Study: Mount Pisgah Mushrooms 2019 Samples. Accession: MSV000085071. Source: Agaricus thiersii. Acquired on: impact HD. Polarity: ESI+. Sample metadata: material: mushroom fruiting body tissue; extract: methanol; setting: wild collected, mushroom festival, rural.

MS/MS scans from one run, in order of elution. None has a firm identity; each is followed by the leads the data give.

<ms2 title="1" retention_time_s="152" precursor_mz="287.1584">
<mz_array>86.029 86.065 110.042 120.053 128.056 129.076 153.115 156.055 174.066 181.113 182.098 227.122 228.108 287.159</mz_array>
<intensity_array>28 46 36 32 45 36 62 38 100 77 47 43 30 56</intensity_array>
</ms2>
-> Formula: undetermined. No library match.

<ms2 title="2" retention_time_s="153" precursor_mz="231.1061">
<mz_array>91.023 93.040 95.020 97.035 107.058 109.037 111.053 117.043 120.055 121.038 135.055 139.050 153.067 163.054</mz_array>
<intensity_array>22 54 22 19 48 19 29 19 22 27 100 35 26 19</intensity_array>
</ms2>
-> Formula: undetermined. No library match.

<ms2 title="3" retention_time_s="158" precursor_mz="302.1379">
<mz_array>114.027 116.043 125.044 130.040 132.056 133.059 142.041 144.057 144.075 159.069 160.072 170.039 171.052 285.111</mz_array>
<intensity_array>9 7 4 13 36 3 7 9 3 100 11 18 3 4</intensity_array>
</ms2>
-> Low-mass fragments fit 132.056 C7H6N3+, 130.040 C7H4N3+. Formula: undetermined. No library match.

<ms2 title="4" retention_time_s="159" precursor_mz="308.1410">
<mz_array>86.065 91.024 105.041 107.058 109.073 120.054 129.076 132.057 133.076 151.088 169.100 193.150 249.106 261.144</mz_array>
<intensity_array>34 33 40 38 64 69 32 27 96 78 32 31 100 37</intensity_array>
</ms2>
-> Low-mass fragments fit 133.076 C8H9N2+. Formula: undetermined. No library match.

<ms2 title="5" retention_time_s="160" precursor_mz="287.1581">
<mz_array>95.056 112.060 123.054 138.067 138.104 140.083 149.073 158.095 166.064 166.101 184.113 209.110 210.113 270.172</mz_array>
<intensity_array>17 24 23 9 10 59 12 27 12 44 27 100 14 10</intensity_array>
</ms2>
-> Neutral losses: C6H6 to 209.110. Formula: undetermined. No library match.

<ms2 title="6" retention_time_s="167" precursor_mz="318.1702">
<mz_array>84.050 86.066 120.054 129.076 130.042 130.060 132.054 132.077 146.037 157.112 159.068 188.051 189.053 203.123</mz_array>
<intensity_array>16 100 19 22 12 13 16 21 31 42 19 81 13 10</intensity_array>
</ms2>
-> Best ion formula, uncertain: C18H24NO4+. A better scan would help confirm this. Some main peaks are unassigned, so the spectrum may be mixed.

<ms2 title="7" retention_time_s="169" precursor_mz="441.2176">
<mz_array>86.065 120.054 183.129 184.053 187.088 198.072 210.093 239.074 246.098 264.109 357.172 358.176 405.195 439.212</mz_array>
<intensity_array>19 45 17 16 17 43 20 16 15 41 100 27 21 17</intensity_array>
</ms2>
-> Neutral losses: 2 H2O to 405.195. Formula: undetermined. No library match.

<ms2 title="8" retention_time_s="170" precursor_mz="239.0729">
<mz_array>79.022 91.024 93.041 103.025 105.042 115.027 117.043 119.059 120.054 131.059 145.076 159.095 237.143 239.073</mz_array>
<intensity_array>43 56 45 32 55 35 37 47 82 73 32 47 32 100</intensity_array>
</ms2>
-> Formula: undetermined. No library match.

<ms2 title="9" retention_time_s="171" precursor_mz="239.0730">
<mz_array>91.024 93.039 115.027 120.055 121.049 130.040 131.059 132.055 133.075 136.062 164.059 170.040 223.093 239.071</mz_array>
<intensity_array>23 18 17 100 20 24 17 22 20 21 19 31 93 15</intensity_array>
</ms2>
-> Formula: undetermined. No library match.

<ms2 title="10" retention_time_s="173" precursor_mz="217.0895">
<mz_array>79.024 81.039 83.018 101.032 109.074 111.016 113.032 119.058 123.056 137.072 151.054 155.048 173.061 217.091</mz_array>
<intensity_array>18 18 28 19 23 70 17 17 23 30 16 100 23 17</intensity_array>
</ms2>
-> Formula: undetermined. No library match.

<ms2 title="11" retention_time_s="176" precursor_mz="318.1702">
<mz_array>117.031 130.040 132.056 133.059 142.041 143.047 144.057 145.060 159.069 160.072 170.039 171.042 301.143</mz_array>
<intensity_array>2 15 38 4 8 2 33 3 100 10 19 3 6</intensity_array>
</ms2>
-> Best ion formula, uncertain: C18H24NO4+. A better scan would help confirm this.

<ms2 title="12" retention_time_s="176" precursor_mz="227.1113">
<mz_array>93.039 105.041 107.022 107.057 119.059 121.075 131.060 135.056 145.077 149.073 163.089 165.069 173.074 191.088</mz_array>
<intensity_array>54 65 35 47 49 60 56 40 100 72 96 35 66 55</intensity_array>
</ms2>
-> Formula: undetermined. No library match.

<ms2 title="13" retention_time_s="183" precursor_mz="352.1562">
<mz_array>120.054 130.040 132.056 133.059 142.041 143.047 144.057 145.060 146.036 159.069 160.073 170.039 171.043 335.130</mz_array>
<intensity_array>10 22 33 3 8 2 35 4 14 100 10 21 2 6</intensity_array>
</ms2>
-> Low-mass fragments fit 132.056 C7H6N3+, 130.040 C7H4N3+. Formula: undetermined. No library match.

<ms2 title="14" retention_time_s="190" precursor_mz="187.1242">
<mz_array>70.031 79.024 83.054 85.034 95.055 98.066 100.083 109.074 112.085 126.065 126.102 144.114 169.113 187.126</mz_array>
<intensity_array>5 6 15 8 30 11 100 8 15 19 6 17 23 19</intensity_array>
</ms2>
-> Neutral losses: H2O to 169.113. Formula: undetermined. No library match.

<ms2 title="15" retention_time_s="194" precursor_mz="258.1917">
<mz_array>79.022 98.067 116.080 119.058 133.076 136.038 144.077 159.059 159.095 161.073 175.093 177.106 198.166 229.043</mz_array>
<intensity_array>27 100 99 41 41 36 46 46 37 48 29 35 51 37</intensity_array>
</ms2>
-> Formula: undetermined. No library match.

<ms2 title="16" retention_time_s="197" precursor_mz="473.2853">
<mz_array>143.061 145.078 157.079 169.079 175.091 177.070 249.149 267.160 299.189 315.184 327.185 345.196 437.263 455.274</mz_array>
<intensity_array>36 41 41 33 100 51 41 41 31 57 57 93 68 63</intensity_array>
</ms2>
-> Neutral losses: H2O to 455.274, 2 H2O to 437.263. Formula: undetermined. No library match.

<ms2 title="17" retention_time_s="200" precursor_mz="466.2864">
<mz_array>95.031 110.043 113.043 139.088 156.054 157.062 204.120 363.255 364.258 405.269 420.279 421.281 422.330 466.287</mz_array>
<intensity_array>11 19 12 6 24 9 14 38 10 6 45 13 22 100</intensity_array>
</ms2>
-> Neutral losses: CH2O2 to 420.279. Formula: undetermined. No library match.

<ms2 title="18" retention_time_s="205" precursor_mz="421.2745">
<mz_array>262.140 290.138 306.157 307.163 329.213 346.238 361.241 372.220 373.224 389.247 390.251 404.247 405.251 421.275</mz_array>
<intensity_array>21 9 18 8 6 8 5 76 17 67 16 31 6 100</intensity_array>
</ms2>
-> Neutral losses: NH3 to 404.247, CH4O to 389.247. Tentative formulas, best first: C20H41N2O5S+ (49% of fragment height). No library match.

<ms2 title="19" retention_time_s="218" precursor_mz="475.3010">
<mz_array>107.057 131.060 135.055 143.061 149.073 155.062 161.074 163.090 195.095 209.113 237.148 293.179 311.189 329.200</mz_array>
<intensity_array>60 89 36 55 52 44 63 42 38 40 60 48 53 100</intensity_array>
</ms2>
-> Low-mass fragments fit 131.060 C8H7N2+. Formula: undetermined. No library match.

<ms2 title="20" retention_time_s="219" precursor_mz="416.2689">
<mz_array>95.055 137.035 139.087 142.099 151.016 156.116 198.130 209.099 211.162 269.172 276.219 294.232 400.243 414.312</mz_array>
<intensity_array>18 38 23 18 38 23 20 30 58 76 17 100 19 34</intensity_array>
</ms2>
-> Low-mass fragments fit 139.087 C7H11N2O+. Formula: undetermined. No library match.

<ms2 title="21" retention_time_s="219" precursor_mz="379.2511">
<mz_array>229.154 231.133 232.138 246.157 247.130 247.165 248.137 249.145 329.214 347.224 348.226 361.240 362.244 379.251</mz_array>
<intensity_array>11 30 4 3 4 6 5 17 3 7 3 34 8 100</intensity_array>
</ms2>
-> Neutral losses: H2O to 361.240, CH4O to 347.224. Formula: undetermined. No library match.

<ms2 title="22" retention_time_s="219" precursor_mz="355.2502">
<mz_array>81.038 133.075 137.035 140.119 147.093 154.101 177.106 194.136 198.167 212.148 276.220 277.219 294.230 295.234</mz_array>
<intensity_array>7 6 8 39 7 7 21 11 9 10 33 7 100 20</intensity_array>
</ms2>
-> Low-mass fragments fit 133.075 C8H9N2+. Formula: undetermined. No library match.

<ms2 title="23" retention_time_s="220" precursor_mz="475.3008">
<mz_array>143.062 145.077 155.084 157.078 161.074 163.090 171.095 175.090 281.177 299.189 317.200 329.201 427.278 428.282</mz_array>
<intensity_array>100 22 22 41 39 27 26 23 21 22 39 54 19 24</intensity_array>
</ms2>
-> Formula: undetermined. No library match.

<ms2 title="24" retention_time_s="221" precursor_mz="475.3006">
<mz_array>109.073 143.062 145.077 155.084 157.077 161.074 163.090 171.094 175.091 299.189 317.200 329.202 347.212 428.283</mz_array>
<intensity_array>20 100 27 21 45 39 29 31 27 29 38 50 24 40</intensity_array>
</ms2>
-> Formula: undetermined. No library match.

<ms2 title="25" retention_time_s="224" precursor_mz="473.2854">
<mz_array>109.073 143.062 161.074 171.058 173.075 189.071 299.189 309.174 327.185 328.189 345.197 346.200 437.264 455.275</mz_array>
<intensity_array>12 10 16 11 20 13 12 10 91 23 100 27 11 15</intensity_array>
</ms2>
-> Neutral losses: H2O to 455.275, 2 H2O to 437.264. Formula: undetermined. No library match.

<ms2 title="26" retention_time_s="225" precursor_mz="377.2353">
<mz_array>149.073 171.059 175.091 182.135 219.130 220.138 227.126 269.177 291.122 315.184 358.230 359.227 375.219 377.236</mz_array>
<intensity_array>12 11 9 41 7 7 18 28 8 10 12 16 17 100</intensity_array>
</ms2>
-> Formula: undetermined. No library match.

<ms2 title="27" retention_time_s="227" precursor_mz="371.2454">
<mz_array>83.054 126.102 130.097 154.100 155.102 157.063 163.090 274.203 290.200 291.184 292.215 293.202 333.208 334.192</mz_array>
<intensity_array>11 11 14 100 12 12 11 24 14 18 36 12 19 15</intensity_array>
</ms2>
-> Low-mass fragments fit 130.097 C5H12N3O+, 126.102 C6H12N3+. Formula: undetermined. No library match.

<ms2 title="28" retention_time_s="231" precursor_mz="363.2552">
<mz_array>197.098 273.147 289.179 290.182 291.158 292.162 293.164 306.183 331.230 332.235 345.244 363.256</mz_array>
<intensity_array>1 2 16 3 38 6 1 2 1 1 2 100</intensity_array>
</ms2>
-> Tentative formulas, best first: C22H35O4+ (59% of fragment height). Under C22H35O4+: peaks explained: 345.244 C22H33O3+, 291.158 C17H23O4+, 289.179 C18H25O3+. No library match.

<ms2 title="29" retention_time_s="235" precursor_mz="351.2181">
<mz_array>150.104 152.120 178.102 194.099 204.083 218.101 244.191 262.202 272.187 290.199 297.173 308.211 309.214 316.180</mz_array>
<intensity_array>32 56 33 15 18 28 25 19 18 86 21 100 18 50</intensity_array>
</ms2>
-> Best ion formula, uncertain: C20H31O5+. A better scan would help confirm this. Some main peaks are unassigned, so the spectrum may be mixed.
